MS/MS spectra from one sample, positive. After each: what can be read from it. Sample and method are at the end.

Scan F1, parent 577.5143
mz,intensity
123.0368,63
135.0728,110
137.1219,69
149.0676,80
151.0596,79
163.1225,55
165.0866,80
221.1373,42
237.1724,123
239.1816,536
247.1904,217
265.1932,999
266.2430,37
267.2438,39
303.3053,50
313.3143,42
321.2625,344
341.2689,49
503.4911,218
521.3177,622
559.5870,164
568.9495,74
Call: Ion formula C37H69O4+; adduct and structure open. A better scan would help confirm this. Eluted at 36.6 min.

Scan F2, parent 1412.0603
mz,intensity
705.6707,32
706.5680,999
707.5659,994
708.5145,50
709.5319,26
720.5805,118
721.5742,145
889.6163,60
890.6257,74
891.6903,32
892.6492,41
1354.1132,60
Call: Ion formula probably C76H153N2O16P2+. This ion alone may not settle the call. Much of the strong signal is not assigned to this ion. Eluted at 36.9 min.

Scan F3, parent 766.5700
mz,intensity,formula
184.0224,832,
184.9868,20,
583.5811,22,
623.5556,79,
624.5615,116,
625.5300,999,
707.4982,82,C41H72O7P+ (loss of C3H9N)
749.5351,31,
Call: Ion formula probably C44H81NO7P+. A better scan would help confirm this. Confidence 0.65. Eluted at 36.9 min.

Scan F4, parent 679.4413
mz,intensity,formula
184.0722,170,
185.0757,24,
455.1949,164,C26H32O5P+
511.2575,999,C30H40O5P+ (loss of C12H24)
567.3196,649,C34H48O5P+ (loss of C8H16)
623.3814,211,C38H56O5P+ (loss of C4H8)
Call: Likely formula C42H63O5P ([M+H]+, ion C42H64O5P+). Likely class: Organic phosphoric acids and derivatives. Confidence 0.81. Eluted at 37.3 min.

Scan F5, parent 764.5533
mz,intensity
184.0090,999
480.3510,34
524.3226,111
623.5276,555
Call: Ion formula probably C44H79NO7P+. A better scan would help confirm this. Eluted at 37.5 min.

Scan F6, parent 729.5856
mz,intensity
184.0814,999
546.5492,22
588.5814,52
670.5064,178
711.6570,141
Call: Ion formula probably C41H82N2O6P+. A better scan would help confirm this. Eluted at 37.9 min.

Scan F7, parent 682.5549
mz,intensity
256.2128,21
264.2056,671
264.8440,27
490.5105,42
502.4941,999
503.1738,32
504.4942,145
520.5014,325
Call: Reads as inorganic or metal-containing ion. A better scan would help confirm this. Confidence 0.78. Eluted at 38.7 min.

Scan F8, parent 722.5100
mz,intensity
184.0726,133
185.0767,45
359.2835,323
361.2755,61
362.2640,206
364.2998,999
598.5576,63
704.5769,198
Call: Ion formula probably C41H73NO7P+. A better scan would help confirm this. Eluted at 38.7 min.

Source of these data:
Species: Homo sapiens
Instrument: LTQ Orbitrap Velos
Preparation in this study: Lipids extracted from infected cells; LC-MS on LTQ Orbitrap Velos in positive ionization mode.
Dose: MOI 5
Time: 0 h post-infection
Material: cells
Treatment: icSARS-CoV delta ORF6 mutant infection
Method: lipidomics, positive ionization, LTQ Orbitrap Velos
Strain: 2B4
Project: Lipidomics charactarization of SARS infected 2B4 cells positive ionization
